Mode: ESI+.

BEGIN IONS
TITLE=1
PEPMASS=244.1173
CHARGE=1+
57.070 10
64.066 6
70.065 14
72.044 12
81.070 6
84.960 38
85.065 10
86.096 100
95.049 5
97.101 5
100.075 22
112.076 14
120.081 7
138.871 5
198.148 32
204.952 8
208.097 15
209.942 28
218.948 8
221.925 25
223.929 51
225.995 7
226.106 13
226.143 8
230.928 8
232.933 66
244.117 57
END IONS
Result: Precursor loses H2O to 226.106, 2 H2O to 208.097, C5H8O4 to 112.076. Fragments with one fitting formula: 120.081 C8H10N+, 112.076 C6H10NO+, 95.049 C6H7O+, 86.096 C5H12N+, 85.065 C5H9O+, 81.070 C6H9+, 72.044 C3H6NO+, 70.065 C4H8N+, 57.070 C4H9+. Formula: undetermined. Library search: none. tR 4.8 min.

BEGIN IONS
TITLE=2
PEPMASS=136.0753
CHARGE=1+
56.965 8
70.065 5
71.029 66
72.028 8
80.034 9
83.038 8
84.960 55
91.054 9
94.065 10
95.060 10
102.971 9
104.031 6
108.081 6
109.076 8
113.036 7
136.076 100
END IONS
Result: Ion formula probably C8H10NO+. tR 6.5 min.

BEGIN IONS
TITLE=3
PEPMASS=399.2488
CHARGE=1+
57.070 21 C4H9+
64.017 4
70.065 5
71.086 25 C5H11+
73.029 90 C3H5O2+
74.005 5
83.086 5 C6H11+
85.101 8 C6H13+
87.043 5 C4H7O2+
89.060 100 C4H9O2+
101.059 11 C5H9O2+
101.096 8 C6H13O+
111.044 11 C6H7O2+
129.054 12 C6H9O3+
133.086 45 C6H13O3+
147.065 10 C6H11O4+
199.072 7 C6H16O5P+
228.901 6
232.929 8
END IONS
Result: [M+H]+ of C18H39O7P; probably Tri(butoxyethyl)phosphate, CCCCOCCOP(=O)(OCCOCCCC)OCCOCCCC or a near isomer. tR 4.0 min.
Candidates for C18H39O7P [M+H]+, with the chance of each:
- Tri(butoxyethyl)phosphate, CCCCOCCOP(=O)(OCCOCCCC)OCCOCCCC, p=41%
- none of these, p=59%

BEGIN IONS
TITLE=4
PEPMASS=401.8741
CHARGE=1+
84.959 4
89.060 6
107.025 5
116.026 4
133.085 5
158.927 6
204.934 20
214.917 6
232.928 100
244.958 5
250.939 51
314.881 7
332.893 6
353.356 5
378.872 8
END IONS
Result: Likely inorganic or metal-containing ion. tR 3.5 min.

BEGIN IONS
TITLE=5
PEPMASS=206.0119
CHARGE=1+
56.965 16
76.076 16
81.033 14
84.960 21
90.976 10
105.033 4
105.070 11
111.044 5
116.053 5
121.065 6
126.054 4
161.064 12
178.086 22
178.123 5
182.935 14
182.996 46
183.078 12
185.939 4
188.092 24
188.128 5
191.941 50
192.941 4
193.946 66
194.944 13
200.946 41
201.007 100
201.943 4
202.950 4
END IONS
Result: Fragments with one fitting formula: 81.033 C5H5O+. Formula: undetermined. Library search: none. tR 3.2 min.

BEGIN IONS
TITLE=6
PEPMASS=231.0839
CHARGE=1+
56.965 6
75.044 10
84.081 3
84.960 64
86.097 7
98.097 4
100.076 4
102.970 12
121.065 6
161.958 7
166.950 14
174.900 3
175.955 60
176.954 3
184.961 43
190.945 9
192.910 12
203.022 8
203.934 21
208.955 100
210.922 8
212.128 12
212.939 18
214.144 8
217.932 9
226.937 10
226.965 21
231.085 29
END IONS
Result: Fragments with one fitting formula: 121.065 C8H9O+, 75.044 C3H7O2+. Formula: undetermined. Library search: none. tR 4.3 min.

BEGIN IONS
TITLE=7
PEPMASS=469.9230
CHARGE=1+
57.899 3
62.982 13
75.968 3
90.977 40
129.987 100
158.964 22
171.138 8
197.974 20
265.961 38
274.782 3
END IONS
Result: Likely inorganic or metal-containing ion. tR 9.5 min.

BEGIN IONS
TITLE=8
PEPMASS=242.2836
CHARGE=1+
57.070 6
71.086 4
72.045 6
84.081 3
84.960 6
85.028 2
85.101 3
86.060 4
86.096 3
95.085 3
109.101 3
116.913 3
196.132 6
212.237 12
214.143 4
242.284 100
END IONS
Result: Composition C16H36N+; not identified further. tR 6.7 min.

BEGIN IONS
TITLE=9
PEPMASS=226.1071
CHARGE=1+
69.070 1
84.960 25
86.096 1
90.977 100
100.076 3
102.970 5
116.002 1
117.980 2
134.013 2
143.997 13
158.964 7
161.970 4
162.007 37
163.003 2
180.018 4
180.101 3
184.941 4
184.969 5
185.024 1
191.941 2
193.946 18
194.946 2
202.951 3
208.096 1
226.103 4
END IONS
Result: Ion formula probably C11H16NO4+. The call may need more than this one scan. Some main peaks are unassigned, so the spectrum may be mixed. tR 5.9 min.

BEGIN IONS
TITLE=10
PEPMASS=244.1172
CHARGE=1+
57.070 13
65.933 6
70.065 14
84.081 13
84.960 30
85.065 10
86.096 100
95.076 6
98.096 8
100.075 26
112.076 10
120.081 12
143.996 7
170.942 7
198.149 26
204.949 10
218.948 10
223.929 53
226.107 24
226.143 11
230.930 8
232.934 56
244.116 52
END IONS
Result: Precursor loses H2O to 226.107. Fragments with one fitting formula: 120.081 C8H10N+, 112.076 C6H10NO+, 98.096 C6H12N+, 86.096 C5H12N+, 85.065 C5H9O+, 84.081 C5H10N+, 70.065 C4H8N+, 57.070 C4H9+. Formula: undetermined. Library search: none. tR 5.7 min.

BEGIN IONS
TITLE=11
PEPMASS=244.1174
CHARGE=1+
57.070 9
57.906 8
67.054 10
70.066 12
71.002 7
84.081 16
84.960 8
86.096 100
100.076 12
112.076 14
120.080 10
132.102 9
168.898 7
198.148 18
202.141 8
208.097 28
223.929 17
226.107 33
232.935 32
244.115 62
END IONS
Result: Precursor loses H2O to 226.107, 2 H2O to 208.097, C5H8O4 to 112.076. Fragments with one fitting formula: 132.102 C6H14NO2+, 120.080 C8H10N+, 112.076 C6H10NO+, 100.076 C5H10NO+, 86.096 C5H12N+, 84.081 C5H10N+, 70.066 C4H8N+, 67.054 C5H7+, 57.070 C4H9+. Formula: undetermined. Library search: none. tR 6.5 min.

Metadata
MS platform: Q Exactive
Study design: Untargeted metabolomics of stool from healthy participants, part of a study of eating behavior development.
Run type: blank
Method: C18 RP-UHPLC, Q Exactive, positive mode
Study: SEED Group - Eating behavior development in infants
Tags: Metabolomics
